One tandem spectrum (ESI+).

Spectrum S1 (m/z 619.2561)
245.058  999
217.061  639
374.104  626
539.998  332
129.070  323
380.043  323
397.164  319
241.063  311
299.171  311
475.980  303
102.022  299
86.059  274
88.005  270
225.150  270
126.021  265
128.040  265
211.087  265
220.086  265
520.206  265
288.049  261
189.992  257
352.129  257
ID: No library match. Formula: undetermined. By mass alone: 129.070 C10H9+, 86.059 C4H8NO+. Elutes at 1.8 min.

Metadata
Organism or sample type: Homo sapiens
Instrument: maXis
Method: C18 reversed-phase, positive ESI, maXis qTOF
Material: sputum
Title: Cross Sectional CF Sputum Samples
Accession: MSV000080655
